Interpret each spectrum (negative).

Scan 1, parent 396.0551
124.007  57 [C2H6NO3S-]; 136.007  2 [C3H6NO3S-]; 143.046  2; 161.987  2 [C4H4NO4S-]; 202.018  2; 220.029  3 [C7H10NO5S-]; 264.012  9 [C7H10N3O4S2-]; 337.071  26 [C11H17N2O8S-]; 396.054  100 [C12H18N3O8S2- (precursor)]
What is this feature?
Tentatively 5-Taurinomethyl-2-thiouridine, O=c1[nH]c(=S)n(C2OC(CO)C(O)C2O)cc1CNCCS(=O)(=O)O or a related isomer (C12H19N3O8S2, [M-H]-). Confidence 0.51. CE 20.
Structure candidates for C12H19N3O8S2 [M-H]-, most likely first: 5-Taurinomethyl-2-thiouridine, O=c1[nH]c(=S)n(C2OC(CO)C(O)C2O)cc1CNCCS(=O)(=O)O, p=0.40; O=c1[nH]c(=S)c(C2OC(CO)C(O)C2O)cn1CNCCS(=O)(=O)O, p=0.07; O=C1NC(=S)N=CC1(CNCCS(=O)(=O)O)C1OC(CO)C(O)C1O, p=0.04; not listed, p=0.49

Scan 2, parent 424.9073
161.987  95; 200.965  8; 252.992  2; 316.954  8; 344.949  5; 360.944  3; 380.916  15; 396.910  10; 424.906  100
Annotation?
Reads as inorganic or metal-containing ion. Confidence 0.80. CE 10.

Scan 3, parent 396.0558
79.957  3; 82.030  4; 86.025  3; 110.025  4 [C5H4NO2-]; 121.992  4; 124.007  100 [C2H6NO3S-]; 136.007  31 [C3H6NO3S-]; 142.051  4; 143.046  5 [C5H7N2O3-]; 161.987  4; 247.040  2; 337.072  12 [C11H17N2O8S-]
What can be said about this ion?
Tentatively 5-Taurinomethyl-2-thiouridine, O=c1[nH]c(=S)n(C2OC(CO)C(O)C2O)cc1CNCCS(=O)(=O)O or a related isomer (C12H19N3O8S2, [M-H]-). Confidence 0.51. CE 40.
Structure candidates for C12H19N3O8S2 [M-H]-, most likely first: 5-Taurinomethyl-2-thiouridine, O=c1[nH]c(=S)n(C2OC(CO)C(O)C2O)cc1CNCCS(=O)(=O)O, p=0.40; O=c1[nH]c(=S)c(C2OC(CO)C(O)C2O)cn1CNCCS(=O)(=O)O, p=0.07; O=C1NC(=S)N=CC1(CNCCS(=O)(=O)O)C1OC(CO)C(O)C1O, p=0.04; not listed, p=0.49

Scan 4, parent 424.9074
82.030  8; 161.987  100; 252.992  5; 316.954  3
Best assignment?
Reads as inorganic or metal-containing ion. Confidence 0.80. CE 25.

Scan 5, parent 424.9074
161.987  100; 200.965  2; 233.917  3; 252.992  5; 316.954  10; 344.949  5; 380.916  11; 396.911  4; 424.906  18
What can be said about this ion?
Reads as inorganic or metal-containing ion. Confidence 0.80. CE 15.

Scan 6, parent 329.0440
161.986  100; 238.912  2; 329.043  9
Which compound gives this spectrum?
Ranked ion formulas (unconfirmed): C12H13N2O7S-, score 0.20. CE 10.

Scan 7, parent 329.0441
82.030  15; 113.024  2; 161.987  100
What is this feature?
Low-mass fragments fit 82.030 C4H4NO-. Ranked ion formulas (unconfirmed): C12H13N2O7S-, score 0.21. CE 25.

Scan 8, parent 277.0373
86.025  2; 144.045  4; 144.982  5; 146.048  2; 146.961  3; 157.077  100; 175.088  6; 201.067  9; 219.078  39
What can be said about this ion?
Likely calcium adduct ion: CaC7H13N2O7-. Confidence 0.60. CE 30.

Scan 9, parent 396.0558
111.008  1 [C5H3O3-]; 124.007  13 [C2H6NO3S-]; 143.046  2 [C5H7N2O3-]; 161.987  4 [C4H4NO4S-]; 186.041  1; 202.018  2 [C7H8NO4S-]; 209.006  2; 220.029  5 [C7H10NO5S-]; 264.012  3 [C7H10N3O4S2-]; 296.038  1 [C8H14N3O5S2-]; 337.072  4 [C11H17N2O8S-]; 378.044  2 [C12H16N3O7S2-]; 396.054  100 [C12H18N3O8S2- (precursor)]
Best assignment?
Tentatively 5-Taurinomethyl-2-thiouridine, O=c1[nH]c(=S)n(C2OC(CO)C(O)C2O)cc1CNCCS(=O)(=O)O (C12H19N3O8S2, [M-H]-). Confidence 0.52. CE 15.
Structure candidates for C12H19N3O8S2 [M-H]-, most likely first: 5-Taurinomethyl-2-thiouridine, O=c1[nH]c(=S)n(C2OC(CO)C(O)C2O)cc1CNCCS(=O)(=O)O, p=0.52; O=c1[nH]c(=S)c(CNCCS(=O)(=O)O)cn1C1OC(CO)C(O)C1O, p=0.06; not listed, p=0.42

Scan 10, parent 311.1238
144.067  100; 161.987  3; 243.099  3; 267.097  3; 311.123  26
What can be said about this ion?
Low-mass fragments fit 144.067 C6H10NO3-. Ranked ion formulas (unconfirmed): C14H19N2O6-, score 0.14. CE 15.

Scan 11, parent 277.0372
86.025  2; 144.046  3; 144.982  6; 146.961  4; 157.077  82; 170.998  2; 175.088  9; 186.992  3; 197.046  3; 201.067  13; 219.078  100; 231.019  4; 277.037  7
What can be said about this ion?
Likely calcium adduct ion: CaC7H13N2O7-. Confidence 0.60. CE 25.

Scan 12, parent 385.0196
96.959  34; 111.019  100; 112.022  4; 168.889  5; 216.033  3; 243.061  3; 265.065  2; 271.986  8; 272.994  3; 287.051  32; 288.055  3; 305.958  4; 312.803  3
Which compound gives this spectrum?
Low-mass fragments fit 111.019 C4H3N2O2-. Ranked ion formulas (unconfirmed): C10H13N2O12S-, score 0.17. CE 20.

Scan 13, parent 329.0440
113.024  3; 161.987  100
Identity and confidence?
Ranked ion formulas (unconfirmed): C12H13N2O7S-, score 0.30. CE 15.

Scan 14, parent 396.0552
124.007  100 [C2H6NO3S-]; 136.007  10 [C3H6NO3S-]; 143.046  3; 161.987  2; 264.012  4 [C7H10N3O4S2-]; 337.071  39 [C11H17N2O8S-]; 396.054  9 [C12H18N3O8S2- (precursor)]
Best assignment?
Tentatively 5-Taurinomethyl-2-thiouridine, O=c1[nH]c(=S)n(C2OC(CO)C(O)C2O)cc1CNCCS(=O)(=O)O or a related isomer (C12H19N3O8S2, [M-H]-). Confidence 0.51. CE 30.
Structure candidates for C12H19N3O8S2 [M-H]-, most likely first: 5-Taurinomethyl-2-thiouridine, O=c1[nH]c(=S)n(C2OC(CO)C(O)C2O)cc1CNCCS(=O)(=O)O, p=0.40; O=c1[nH]c(=S)c(C2OC(CO)C(O)C2O)cn1CNCCS(=O)(=O)O, p=0.07; O=C1NC(=S)N=CC1(CNCCS(=O)(=O)O)C1OC(CO)C(O)C1O, p=0.04; not listed, p=0.49

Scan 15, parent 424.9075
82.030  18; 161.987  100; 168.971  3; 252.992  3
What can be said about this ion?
Reads as inorganic or metal-containing ion. Confidence 0.80. CE 30.

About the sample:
Study organism: Homo sapiens
Dataset: Recurrent unidentified spectra of human urine (consensus spectra)
